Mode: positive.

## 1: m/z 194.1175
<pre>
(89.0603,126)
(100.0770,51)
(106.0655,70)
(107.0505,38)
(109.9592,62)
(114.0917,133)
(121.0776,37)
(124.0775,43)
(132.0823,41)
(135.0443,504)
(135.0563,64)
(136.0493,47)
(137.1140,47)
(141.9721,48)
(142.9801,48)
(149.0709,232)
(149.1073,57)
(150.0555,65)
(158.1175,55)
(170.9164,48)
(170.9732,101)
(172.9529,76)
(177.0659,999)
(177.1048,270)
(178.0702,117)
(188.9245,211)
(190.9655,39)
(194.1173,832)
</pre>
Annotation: Ion formula C11H16NO2+; adduct and structure open. Some main peaks are unassigned, so the spectrum may be mixed. RT = 1.1 min

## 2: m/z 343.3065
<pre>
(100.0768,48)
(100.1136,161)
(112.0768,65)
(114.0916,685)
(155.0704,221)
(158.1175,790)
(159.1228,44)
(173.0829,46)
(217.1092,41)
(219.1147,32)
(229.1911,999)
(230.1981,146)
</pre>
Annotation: Low-mass fragments fit 112.0768 C6H10NO+, 100.1136 C6H14N+. RT = 1.1 min

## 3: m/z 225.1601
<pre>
(84.0820,49) [C5H10N+]
(87.0456,36)
(87.0812,32)
(90.9777,55)
(99.1185,34)
(103.0766,68) [C5H11O2+]
(114.0917,999) [C6H12NO+]
(115.0956,50)
(122.9653,33)
(126.1494,37)
(131.9754,42)
(149.0724,119)
(156.9765,72)
(157.9854,37)
(158.1194,132) [C8H16NO2+]
(175.0885,41)
(177.9573,34)
(178.9592,43)
(185.0148,46)
(192.9126,67)
(193.1001,56)
(203.0257,205)
(203.9415,140)
(208.9459,44)
(210.9243,77)
(220.9101,153)
(221.0354,58)
(225.1599,880) [C12H21N2O2+ (precursor)]
</pre>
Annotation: Tentative composition C12H21N2O2+. Estimated probability 0.75. RT = 1.1 min

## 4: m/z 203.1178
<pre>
(84.9610,8)
(114.0916,41) [C6H12NO+]
(115.0964,9)
(123.0934,8) [C7H11N2+]
(149.0728,10) [C8H9N2O+]
(158.1197,7)
(159.0918,106) [C10H11N2+]
(160.0959,13)
(164.0724,10)
(175.0865,13) [C10H11N2O+]
(185.0712,13)
(185.1100,7)
(187.0890,9)
(203.1179,999) [C12H15N2O+ (precursor)]
</pre>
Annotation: Tentative composition C12H15N2O+. Estimated probability 0.75. RT = 1.1 min

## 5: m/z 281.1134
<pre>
(87.0453,87) [C4H7O2+]
(88.0763,158) [C4H10NO+]
(89.0602,483) [C4H9O2+]
(107.0707,261) [C4H11O3+]
(114.0916,360) [C6H12NO+]
(133.0879,84)
(147.0553,143) [C8H7N2O+]
(149.0250,31)
(149.0730,114)
(155.0726,93)
(158.1175,227)
(175.0527,191)
(193.0626,34)
(193.1001,415)
(194.1029,45)
(219.0764,999) [C11H11N2O3+]
(220.0827,115)
(237.0867,358) [C11H13N2O4+]
(238.0931,70)
(245.1886,44)
</pre>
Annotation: Tentative composition C13H17N2O5+. This scan alone may not settle the call. Estimated probability 0.72. RT = 1.1 min.
Ranked candidates for C13H18N2O6 [M+H-H2O]+: Cc1ccc(NC(=O)OCCO)cc1NC(=O)OCCO: 0.16 | something else: 0.84

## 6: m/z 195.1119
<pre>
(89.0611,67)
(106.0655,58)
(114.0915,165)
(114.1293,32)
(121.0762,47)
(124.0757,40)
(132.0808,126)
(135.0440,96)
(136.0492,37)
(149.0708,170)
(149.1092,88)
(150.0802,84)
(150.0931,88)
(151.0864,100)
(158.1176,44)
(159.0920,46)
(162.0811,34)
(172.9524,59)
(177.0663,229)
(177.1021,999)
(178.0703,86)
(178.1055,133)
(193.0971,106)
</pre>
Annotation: Precursor loses H2O to 177.1021, C2H6O to 149.0708. Low-mass fragments fit 132.0808 C9H10N+, 106.0655 C7H8N+, 89.0611 C4H9O2+. RT = 1.2 min

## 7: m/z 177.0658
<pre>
(88.0231,78)
(88.9697,62)
(91.0546,255) [C7H7+]
(106.0668,110) [C7H8N+]
(114.0916,116)
(114.9724,35)
(119.0493,999) [C8H7O+]
(121.0777,73) [C7H9N2+]
(123.0934,79)
(125.9622,64)
(128.9508,279)
(131.0620,63) [C8H7N2+]
(132.1021,123)
(134.0491,138) [C7H6N2O+•]
(135.0929,57)
(135.9454,139)
(136.9322,44)
(146.9612,218)
(149.0709,322) [C8H9N2O+]
(149.1091,66)
(150.0553,125) [C8H8NO2+]
(153.9578,136)
(154.9419,175)
(155.9751,105)
(159.0554,111) [C9H7N2O+]
(161.0732,82)
(172.9523,756)
(177.0658,541) [C9H9N2O2+ (precursor)]
</pre>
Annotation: Ion C9H9N2O2+, likely [M+H]+ of C9H8N2O2; structure open. Estimated probability 0.82. RT = 1.2 min

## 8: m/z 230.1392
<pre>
(84.9603,130)
(87.0452,33)
(100.0770,32)
(109.0661,31)
(111.0458,71) [C6H7O2+]
(112.0773,71)
(114.0916,999)
(115.0963,58)
(125.0246,35)
(127.0766,32)
(129.0564,72) [C6H9O3+]
(153.0922,33)
(155.0724,156)
(155.1066,156) [C9H15O2+]
(158.1175,423) [C8H16NO2+]
(173.0837,73)
(192.9137,162)
(199.0967,256) [C10H15O4+]
(208.9610,79)
(210.9245,146)
(230.1420,83) [C11H20NO4+ (precursor)]
</pre>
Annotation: Tentative composition C11H20NO4+. This spectrum alone may not be enough to confirm it. Estimated probability 0.66. RT = 1.2 min

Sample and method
Source: Homo sapiens
Instrument: Q Exactive
Study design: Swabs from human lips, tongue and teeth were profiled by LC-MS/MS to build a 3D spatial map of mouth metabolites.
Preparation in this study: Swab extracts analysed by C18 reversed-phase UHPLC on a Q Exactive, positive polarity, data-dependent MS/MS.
Material: mouth swab
Method: C18 RP-UHPLC, Q Exactive, positive mode
Dataset: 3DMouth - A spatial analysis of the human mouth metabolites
